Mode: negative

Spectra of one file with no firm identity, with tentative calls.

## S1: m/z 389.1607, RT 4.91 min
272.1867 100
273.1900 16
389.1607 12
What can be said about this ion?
Ion formula C21H25O7-; adduct and structure open. A better scan would help confirm this. Much of the strong signal is not assigned to this ion.

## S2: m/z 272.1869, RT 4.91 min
130.0511 100 C5H8NO3-
74.0246 71 C2H4NO2-
272.1872 28 C14H26NO4- (precursor)
Annotation?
A weak lead: FA 12:0;O amide of glycine, C14H27NO4, [M-H]-. Estimated probability 0.64.

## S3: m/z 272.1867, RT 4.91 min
74.0246 100 C2H4NO2-
130.0510 53 C5H8NO3-
272.1869 13 C14H26NO4- (precursor)
Identity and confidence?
A weak lead: FA 12:0;O amide of glycine, C14H27NO4, [M-H]-. Estimated probability 0.64.

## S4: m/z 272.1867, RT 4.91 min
130.0510 100 C5H8NO3-
74.0245 71 C2H4NO2-
272.1870 29 C14H26NO4- (precursor)
Which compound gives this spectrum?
A weak lead: FA 12:0;O amide of glycine, C14H27NO4, [M-H]-. Estimated probability 0.64.

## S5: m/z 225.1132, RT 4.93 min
181.1236 100 C11H17O2- (CO2 lost)
163.1130 49 C11H15O- (CH2O3 lost)
225.1135 37 C12H17O4- (precursor)
Best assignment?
Ion C12H17O4-, likely [M-H]- of C12H18O4; structure open. Estimated probability 0.99.

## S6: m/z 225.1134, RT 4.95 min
181.1236 100 C11H17O2- (CO2 lost)
163.1132 43 C11H15O- (CH2O3 lost)
225.1131 35 C12H17O4- (precursor)
What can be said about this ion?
Ion C12H17O4-, likely [M-H]- of C12H18O4; structure open. Estimated probability 0.99.

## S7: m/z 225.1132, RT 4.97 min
181.1236 100 C11H17O2- (CO2 lost)
163.1131 41 C11H15O- (CH2O3 lost)
225.1134 34 C12H17O4- (precursor)
Best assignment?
Ion C12H17O4-, likely [M-H]- of C12H18O4; structure open. Estimated probability 0.99.

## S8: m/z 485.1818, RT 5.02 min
485.1821 100 C26H29O9- (precursor)
439.1765 94 C25H27O7- (CH2O2 lost)
351.1971 13 C23H27O3-
Which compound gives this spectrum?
Ion formula C26H29O9-; adduct and structure open. Estimated probability 0.99.

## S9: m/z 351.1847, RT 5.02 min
96.9602 100 HO4S-
351.1831 59 C16H31O6S- (precursor)
271.2283 10 C16H31O3- (SO3 lost)
What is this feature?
Ion C16H31O6S-, likely [M-H]- of C16H32O6S; structure open. Estimated probability 1.00.
Ranked candidates for C16H32O6S [M-H]-: 0.25 2-sulfooxyhexadecanoic acid, CCCCCCCCCCCCCCC(OS(=O)(=O)O)C(=O)O | 0.04 O=C(O)CCCCCCCCCCCCCCCOS(=O)(=O)O (in silico) | 0.71 none of these

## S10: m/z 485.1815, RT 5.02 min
439.1763 100 C25H27O7- (CH2O2 lost)
485.1813 94 C26H29O9- (precursor)
351.1964 14 C23H27O3-
Annotation?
Ion formula C26H29O9-; adduct and structure open. Estimated probability 0.99.

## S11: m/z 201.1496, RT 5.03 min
59.0135 100 C2H3O2-
73.0293 51 C3H5O2-
What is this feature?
Ion C11H21O3-, likely [M-H]- of C11H22O3; structure open. Estimated probability 0.92.

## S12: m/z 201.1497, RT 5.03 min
59.0135 100 C2H3O2-
201.1498 59 C11H21O3- (precursor)
73.0293 46 C3H5O2-
Annotation?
Ion C11H21O3-, likely [M-H]- of C11H22O3; structure open. Estimated probability 0.92.

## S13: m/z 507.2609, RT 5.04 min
397.2019 100 C24H29O5-
441.1917 34
398.2051 27
507.2610 23 C28H35N4O5- (precursor)
201.1496 14 C11H21O3-
442.1950 10
399.2079 4
471.2022 3
Which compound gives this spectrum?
Ion C28H35N4O5-, likely [M-H]- of C28H36N4O5; structure open. A better scan would help confirm this. Estimated probability 0.79.

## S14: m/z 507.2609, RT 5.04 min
507.2612 100 C28H35N4O5- (precursor)
401.2199 17 C21H29N4O4-
119.0504 10 C8H7O-
Identity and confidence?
Ion C28H35N4O5-, likely [M-H]- of C28H36N4O5; structure open. Likely class: Carboxylic acids and derivatives. Estimated probability 0.84.

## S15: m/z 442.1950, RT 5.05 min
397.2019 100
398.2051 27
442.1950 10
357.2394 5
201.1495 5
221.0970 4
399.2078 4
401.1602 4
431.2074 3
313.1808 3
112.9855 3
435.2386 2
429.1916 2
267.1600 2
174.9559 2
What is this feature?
Ion C25H29O7-, likely [M-H]- of C25H30O7; structure open. What was isolated is the M+1 isotope of that ion. Estimated probability 0.92.

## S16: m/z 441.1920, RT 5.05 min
397.2026 100 C24H29O5- (CO2 lost)
441.1930 24 C25H29O7- (precursor)
355.1923 8 C22H27O4- (C3H2O3 lost)
Identity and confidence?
Ion formula C25H29O7-; adduct and structure open. Estimated probability 1.00.
